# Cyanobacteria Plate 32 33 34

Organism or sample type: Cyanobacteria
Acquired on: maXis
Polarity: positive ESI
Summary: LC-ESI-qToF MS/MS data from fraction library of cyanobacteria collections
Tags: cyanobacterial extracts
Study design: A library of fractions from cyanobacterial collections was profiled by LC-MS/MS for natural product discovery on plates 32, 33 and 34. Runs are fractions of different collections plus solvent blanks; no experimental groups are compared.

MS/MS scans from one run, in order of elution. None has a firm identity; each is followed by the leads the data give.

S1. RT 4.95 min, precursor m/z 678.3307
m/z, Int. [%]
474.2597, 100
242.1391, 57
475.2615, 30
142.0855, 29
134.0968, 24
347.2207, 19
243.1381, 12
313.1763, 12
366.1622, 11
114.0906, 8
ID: Ion C36H48N5O6S+, likely [M+H]+ of C36H47N5O6S; structure open. Confidence 0.83.

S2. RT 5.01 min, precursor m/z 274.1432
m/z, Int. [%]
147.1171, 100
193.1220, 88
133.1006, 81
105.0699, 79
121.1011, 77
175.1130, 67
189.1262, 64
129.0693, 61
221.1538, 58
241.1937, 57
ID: Peaks explained: 193.1220 C12H17O2+, 147.1171 C11H15+. Best ion formula, uncertain: C16H20NO3+. Confidence 0.74.

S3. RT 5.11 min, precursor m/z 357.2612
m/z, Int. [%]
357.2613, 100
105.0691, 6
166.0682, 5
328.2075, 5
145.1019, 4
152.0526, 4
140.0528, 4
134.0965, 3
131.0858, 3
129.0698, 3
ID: Small ions: 145.1019 C11H13+, 134.0965 C9H12N+, 131.0858 C10H11+, 129.0698 C10H9+, 105.0691 C8H9+.
